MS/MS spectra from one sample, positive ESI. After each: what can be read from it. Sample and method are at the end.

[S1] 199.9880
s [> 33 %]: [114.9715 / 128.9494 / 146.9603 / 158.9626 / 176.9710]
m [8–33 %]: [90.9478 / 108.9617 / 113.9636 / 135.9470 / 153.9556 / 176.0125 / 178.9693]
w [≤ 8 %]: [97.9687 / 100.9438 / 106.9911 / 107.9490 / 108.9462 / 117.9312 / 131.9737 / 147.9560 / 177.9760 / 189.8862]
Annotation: Likely inorganic or metal-containing ion. Estimated probability 0.80. RT 631 s.

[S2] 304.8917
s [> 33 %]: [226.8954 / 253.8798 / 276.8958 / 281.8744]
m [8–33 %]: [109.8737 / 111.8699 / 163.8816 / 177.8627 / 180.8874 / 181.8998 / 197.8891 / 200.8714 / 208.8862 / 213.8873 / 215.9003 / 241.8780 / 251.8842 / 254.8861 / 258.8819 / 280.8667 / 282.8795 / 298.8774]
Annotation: Likely inorganic or metal-containing ion. Estimated probability 0.80. RT 634 s.

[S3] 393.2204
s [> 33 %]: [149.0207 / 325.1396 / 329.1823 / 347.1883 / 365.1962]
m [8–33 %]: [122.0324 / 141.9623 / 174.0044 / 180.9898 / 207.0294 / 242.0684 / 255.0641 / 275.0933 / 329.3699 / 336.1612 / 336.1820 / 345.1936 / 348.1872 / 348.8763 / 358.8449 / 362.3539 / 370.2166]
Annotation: Best ion formula, uncertain: C21H33N2O3S+. Much of the strong signal is not assigned to this ion. RT 634 s.

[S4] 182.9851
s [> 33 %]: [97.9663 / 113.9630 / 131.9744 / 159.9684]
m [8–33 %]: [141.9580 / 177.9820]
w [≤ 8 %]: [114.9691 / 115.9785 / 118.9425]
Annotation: Likely inorganic or metal-containing ion. Estimated probability 0.80. RT 645 s.

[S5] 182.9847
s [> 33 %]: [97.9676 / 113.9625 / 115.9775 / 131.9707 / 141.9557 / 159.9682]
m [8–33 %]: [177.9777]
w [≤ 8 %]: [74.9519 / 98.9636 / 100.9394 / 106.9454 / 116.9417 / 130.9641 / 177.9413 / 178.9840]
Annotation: Likely inorganic or metal-containing ion. Estimated probability 0.80. RT 643 s.

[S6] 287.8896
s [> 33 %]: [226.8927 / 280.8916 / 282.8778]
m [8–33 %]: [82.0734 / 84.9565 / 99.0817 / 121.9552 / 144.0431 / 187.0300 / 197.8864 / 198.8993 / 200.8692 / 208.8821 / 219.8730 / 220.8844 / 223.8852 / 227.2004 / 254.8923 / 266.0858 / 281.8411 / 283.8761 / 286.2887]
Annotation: Likely inorganic or metal-containing ion. Estimated probability 0.65. RT 636 s.

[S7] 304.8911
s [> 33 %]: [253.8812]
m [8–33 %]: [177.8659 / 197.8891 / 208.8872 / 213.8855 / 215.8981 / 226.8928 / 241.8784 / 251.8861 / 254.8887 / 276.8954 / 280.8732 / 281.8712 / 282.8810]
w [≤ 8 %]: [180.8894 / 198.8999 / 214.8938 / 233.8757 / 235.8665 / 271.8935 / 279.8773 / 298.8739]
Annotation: Likely inorganic or metal-containing ion. Estimated probability 0.80. RT 632 s.

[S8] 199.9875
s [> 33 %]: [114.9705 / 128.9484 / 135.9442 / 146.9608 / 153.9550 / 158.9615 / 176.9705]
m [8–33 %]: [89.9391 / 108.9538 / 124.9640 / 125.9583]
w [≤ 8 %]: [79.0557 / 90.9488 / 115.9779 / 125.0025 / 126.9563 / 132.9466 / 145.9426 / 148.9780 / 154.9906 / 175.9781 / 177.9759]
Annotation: Likely inorganic or metal-containing ion. Estimated probability 0.80. RT 633 s.

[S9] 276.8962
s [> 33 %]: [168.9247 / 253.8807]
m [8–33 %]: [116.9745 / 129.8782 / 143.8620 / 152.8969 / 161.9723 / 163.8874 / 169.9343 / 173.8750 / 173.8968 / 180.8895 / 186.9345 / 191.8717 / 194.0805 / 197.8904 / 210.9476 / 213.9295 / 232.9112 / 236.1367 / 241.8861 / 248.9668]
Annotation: Likely inorganic or metal-containing ion. Estimated probability 0.65. RT 632 s.

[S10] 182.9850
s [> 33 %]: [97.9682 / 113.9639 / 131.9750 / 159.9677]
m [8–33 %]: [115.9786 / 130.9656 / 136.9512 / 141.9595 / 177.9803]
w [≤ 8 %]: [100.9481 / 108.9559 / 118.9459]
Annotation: Likely inorganic or metal-containing ion. Estimated probability 0.80. RT 641 s.

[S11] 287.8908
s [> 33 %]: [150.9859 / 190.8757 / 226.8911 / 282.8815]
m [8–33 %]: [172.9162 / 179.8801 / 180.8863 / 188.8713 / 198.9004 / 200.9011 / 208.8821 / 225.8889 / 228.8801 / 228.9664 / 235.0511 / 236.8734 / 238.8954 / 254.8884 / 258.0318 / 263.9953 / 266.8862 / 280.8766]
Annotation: Likely inorganic or metal-containing ion. Estimated probability 0.65. RT 640 s.

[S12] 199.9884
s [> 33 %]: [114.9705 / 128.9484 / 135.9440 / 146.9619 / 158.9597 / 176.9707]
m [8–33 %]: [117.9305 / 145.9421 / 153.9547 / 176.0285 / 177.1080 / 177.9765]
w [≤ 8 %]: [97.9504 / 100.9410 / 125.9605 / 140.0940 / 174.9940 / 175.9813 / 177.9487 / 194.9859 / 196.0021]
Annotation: Likely inorganic or metal-containing ion. Estimated probability 0.80. RT 633 s.

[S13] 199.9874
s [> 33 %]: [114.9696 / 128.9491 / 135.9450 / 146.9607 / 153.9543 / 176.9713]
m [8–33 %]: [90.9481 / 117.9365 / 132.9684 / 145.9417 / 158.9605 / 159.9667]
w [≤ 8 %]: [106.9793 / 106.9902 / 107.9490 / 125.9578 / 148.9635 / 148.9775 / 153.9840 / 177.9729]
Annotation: Likely inorganic or metal-containing ion. Estimated probability 0.80. RT 637 s.

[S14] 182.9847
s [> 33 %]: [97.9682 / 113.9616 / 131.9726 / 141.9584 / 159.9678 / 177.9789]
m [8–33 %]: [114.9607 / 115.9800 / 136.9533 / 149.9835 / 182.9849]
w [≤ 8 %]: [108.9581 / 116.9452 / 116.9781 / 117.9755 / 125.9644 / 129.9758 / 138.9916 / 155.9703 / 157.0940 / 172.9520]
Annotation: Likely inorganic or metal-containing ion. Estimated probability 0.80. RT 641 s.

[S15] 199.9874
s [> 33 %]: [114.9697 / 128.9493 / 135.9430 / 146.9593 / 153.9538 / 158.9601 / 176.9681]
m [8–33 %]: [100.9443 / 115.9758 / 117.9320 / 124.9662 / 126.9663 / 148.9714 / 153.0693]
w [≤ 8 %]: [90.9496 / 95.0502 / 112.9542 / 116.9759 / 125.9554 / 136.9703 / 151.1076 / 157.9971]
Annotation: Likely inorganic or metal-containing ion. Estimated probability 0.80. RT 644 s.

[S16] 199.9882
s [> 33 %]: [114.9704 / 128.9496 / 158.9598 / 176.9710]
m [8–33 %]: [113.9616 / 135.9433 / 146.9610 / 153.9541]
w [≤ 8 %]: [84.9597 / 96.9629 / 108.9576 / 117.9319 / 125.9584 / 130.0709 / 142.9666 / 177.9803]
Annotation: Likely inorganic or metal-containing ion. Estimated probability 0.80. RT 638 s.

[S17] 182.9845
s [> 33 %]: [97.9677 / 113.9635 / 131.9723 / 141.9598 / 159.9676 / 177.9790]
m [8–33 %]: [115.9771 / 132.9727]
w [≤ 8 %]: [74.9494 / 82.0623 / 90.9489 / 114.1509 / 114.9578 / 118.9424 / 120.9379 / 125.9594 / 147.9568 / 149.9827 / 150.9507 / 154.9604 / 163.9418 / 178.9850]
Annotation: Likely inorganic or metal-containing ion. Estimated probability 0.80. RT 644 s.

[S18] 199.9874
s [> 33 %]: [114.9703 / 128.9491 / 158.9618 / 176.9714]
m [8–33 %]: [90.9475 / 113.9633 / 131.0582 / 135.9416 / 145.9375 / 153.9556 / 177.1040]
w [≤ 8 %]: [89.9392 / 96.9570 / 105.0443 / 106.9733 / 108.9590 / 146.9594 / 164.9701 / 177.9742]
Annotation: Likely inorganic or metal-containing ion. Estimated probability 0.80. RT 640 s.

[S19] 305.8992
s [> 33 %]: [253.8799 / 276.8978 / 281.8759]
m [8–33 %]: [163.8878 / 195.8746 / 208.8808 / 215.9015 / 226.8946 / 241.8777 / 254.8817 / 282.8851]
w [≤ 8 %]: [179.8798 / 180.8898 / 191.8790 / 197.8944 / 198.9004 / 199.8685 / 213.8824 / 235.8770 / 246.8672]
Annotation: Likely inorganic or metal-containing ion. Estimated probability 0.80. RT 635 s.

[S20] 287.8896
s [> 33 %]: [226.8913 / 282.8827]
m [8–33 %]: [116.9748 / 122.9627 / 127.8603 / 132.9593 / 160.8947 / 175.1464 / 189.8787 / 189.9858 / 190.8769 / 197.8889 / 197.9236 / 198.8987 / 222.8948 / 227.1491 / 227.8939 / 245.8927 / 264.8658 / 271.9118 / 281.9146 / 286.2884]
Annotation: Likely inorganic or metal-containing ion. Estimated probability 0.65. RT 639 s.

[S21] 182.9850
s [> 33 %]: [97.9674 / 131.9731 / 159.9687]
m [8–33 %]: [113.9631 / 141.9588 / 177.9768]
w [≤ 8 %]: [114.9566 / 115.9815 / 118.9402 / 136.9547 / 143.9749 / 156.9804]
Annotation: Likely inorganic or metal-containing ion. Estimated probability 0.80. RT 640 s.

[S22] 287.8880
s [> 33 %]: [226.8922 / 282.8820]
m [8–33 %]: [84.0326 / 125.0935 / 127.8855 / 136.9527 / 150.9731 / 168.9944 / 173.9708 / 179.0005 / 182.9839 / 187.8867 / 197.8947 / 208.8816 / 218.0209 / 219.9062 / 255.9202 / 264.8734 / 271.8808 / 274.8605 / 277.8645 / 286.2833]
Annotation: Likely inorganic or metal-containing ion. Estimated probability 0.65. RT 639 s.

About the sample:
Sample origin: Homo sapiens
MS platform: maXis
Study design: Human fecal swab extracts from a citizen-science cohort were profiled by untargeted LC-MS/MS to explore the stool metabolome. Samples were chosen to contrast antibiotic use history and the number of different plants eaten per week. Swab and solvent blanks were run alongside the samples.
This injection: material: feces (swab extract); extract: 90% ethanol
Data set: AMG 500 09202016
Tags: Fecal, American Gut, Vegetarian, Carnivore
